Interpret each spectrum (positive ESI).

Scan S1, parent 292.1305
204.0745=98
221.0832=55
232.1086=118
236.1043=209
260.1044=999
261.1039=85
Losses from the precursor: CH4O to 260.1044. Candidate ion formulas, none certain: C14H18N3O4+ (77% of fragment height). The first would be C14H17N3O4 as [M+H]+. If C14H18N3O4+: peaks explained: 260.1044 C13H14N3O3+, 236.1043 C11H14N3O3+, 232.1086 C12H14N3O2+, 221.0832 C12H13O4+. Retention time: 3.1 min.

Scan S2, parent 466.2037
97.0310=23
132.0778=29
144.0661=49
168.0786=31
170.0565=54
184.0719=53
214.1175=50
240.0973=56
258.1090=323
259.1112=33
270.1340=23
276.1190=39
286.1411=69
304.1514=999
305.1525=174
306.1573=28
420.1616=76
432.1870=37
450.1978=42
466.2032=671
Losses from the precursor: C6H10O5 to 304.1514. Low-mass fragments fit 170.0565 C6H8N3O3+. Retention time: 0.4 min.

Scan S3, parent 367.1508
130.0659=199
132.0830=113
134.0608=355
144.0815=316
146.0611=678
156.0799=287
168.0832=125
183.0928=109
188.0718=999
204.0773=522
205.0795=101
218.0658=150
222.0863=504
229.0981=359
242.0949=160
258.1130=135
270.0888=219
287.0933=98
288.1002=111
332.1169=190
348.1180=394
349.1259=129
Tentatively 1-beta-D-Glucopyranosyl-L-tryptophan, NC(Cc1cn(C2OC(CO)C(O)C(O)C2O)c2ccccc12)C(=O)O (C17H22N2O7, [M+H]+). Class: Nucleoside and nucleotide analogues. Estimated probability 0.67. Retention time: 0.9 min.
Peak assignments: 130.0659 = C9H8N+ | 134.0608 = C8H8NO+ | 144.0815 = C10H10N+ | 146.0611 = C9H8NO+ | 183.0928 = C12H11N2+ | 188.0718 = C11H10NO2+ | 229.0981 = C13H13N2O2+ | 242.0949 = C15H14O3+• | 258.1130 = C15H16NO3+ | 287.0933 = C16H15O5+ | 288.1002 = C16H16O5+• | 332.1169 = C17H18NO6+
Possible structures for C17H22N2O7 [M+H]+ (probability): 1-beta-D-Glucopyranosyl-L-tryptophan, NC(Cc1cn(C2OC(CO)C(O)C(O)C2O)c2ccccc12)C(=O)O (0.67) | Tryptophan 2-C-mannoside, NC(Cc1c(C2OC(CO)C(O)C(O)C2O)[nH]c2ccccc12)C(=O)O (0.09) | not listed (0.24)

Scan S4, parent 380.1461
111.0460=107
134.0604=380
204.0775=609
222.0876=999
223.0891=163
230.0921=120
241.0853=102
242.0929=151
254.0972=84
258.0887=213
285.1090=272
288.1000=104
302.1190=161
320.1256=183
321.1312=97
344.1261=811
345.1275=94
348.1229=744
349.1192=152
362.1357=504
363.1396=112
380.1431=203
Losses from the precursor: H2O to 362.1357, 2 H2O to 344.1261, C2H4O2 to 320.1256. Candidate ion formulas, none certain: C17H22N3O7+ (83% of fragment height). The first would be C17H21N3O7 as [M+H]+. If C17H22N3O7+: assigned ions: 362.1357 C17H20N3O6+, 348.1229 C16H18N3O6+, 344.1261 C17H18N3O5+, 320.1256 C15H18N3O5+, 288.1000 C14H14N3O4+, 285.1090 C12H17N2O6+, 258.0887 C13H12N3O3+, 242.0929 C13H12N3O2+, 222.0876 C10H12N3O3+, 204.0775 C10H10N3O2+, 134.0604 C8H8NO+. Retention time: 1.2 min.

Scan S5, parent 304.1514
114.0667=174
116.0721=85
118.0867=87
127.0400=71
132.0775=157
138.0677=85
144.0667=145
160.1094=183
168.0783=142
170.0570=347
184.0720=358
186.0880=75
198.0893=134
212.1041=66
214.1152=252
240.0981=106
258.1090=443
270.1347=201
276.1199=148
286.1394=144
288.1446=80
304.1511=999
Losses from the precursor: C2H4 to 276.1199. Low-mass fragments fit 170.0570 C6H8N3O3+, 144.0667 C6H10NO3+, 118.0867 C5H12NO2+, 116.0721 C5H10NO2+, 114.0667 C4H8N3O+. Retention time: 0.4 min.

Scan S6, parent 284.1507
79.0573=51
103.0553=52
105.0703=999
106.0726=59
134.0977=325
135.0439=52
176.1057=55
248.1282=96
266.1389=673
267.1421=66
Low-mass fragments fit 134.0977 C9H12N+, 105.0703 C8H9+, 103.0553 C8H7+. Retention time: 0.7 min.

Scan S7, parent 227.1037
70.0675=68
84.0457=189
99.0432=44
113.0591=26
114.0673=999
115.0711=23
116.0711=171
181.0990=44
Best ion formula, uncertain: C10H15N2O4+. The call may need more than this one scan. Retention time: 0.6 min.

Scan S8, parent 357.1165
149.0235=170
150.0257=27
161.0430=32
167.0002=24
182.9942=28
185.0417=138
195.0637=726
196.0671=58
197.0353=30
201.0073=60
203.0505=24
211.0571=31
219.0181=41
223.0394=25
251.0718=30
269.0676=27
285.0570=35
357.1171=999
C14H22NaO9+; most likely C14H22O9 as [M+Na]+. No structure assigned. A better scan would help confirm this. Estimated probability 0.90. Retention time: 2.9 min.
Peak assignments: 149.0235 = C8H5O3+ | 161.0430 = C4H10NaO5+ | 195.0637 = C8H12NaO4+ | 357.1171 = C14H22NaO9+ (precursor)

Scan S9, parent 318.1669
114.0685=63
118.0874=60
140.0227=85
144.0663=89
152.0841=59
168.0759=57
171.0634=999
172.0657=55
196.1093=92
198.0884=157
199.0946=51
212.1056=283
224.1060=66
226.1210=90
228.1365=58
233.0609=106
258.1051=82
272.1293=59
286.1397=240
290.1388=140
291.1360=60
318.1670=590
Low-mass fragments fit 144.0663 C6H10NO3+, 118.0874 C5H12NO2+. Retention time: 0.6 min.

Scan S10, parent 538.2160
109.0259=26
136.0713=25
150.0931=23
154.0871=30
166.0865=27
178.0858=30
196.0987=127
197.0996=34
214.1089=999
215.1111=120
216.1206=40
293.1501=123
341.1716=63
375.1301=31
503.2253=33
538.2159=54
Best ion formula, uncertain: C22H36NO14+. Estimated probability 0.62. Retention time: 0.8 min.
Peak assignments: 196.0987 = C10H14NO3+ | 214.1089 = C10H16NO4+ | 538.2159 = C22H36NO14+ (precursor)

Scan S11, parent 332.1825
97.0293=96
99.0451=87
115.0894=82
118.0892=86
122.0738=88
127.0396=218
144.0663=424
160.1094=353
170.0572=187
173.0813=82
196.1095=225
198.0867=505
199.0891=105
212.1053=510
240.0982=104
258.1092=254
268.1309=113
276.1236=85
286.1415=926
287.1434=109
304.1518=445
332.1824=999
Best ion formula, uncertain: C14H26N3O6+. Estimated probability 0.54. Retention time: 0.8 min.
Peak assignments: 97.0293 = C5H5O2+ | 99.0451 = C5H7O2+ | 127.0396 = C6H7O3+ | 144.0663 = C6H10NO3+ | 160.1094 = C6H14N3O2+ | 170.0572 = C6H8N3O3+ | 173.0813 = C8H13O4+ | 196.1095 = C9H14N3O2+ | 212.1053 = C9H14N3O3+ | 258.1092 = C10H16N3O5+ | 268.1309 = C12H18N3O4+ | 286.1415 = C12H20N3O5+ | 304.1518 = C12H22N3O6+ | 332.1824 = C14H26N3O6+ (precursor)

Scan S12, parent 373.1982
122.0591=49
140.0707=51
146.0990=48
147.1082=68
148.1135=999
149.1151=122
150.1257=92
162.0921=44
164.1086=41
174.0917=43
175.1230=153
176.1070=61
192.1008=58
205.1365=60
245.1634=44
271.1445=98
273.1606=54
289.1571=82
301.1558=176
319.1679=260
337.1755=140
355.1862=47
Losses from the precursor: 3 H2O to 319.1679. Low-mass fragments fit 148.1135 C10H14N+. Retention time: 0.9 min.

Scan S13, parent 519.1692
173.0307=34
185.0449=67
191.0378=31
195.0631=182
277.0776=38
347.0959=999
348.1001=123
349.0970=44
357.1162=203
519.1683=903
Losses from the precursor: C6H10O5 to 357.1162, C12H20O10 to 195.0631. Retention time: 2.4 min.

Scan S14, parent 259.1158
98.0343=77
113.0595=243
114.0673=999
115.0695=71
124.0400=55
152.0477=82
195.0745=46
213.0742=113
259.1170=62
Losses from the precursor: C2H6O to 213.0742. Retention time: 0.7 min.

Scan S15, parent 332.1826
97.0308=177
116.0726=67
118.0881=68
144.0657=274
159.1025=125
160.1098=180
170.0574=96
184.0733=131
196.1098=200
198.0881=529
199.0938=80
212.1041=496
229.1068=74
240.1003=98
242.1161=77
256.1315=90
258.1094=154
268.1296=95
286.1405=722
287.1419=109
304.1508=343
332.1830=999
Best ion formula, uncertain: C14H26N3O6+. Estimated probability 0.54. Retention time: 1.6 min.
Peak assignments: 118.0881 = C5H12NO2+ | 144.0657 = C6H10NO3+ | 159.1025 = C8H15O3+ | 160.1098 = C6H14N3O2+ | 170.0574 = C6H8N3O3+ | 184.0733 = C7H10N3O3+ | 196.1098 = C9H14N3O2+ | 198.0881 = C8H12N3O3+ | 212.1041 = C9H14N3O3+ | 229.1068 = C9H15N3O4+• | 240.1003 = C12H16O5+• | 242.1161 = C10H16N3O4+ | 256.1315 = C11H18N3O4+ | 258.1094 = C10H16N3O5+ | 268.1296 = C12H18N3O4+ | 286.1405 = C12H20N3O5+ | 304.1508 = C12H22N3O6+ | 332.1830 = C14H26N3O6+ (precursor)

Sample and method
Source given for the study: food metagenome
Acquired on: maXis
Preparation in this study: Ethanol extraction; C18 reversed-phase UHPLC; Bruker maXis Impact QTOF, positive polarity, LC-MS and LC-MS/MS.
Sample: method: C18 RP-UHPLC, maXis Impact, positive mode; extract: ethanol; setting: New York food; material: food
Project: UrbanizationGradient Foods
Tags: food, amazon
Repository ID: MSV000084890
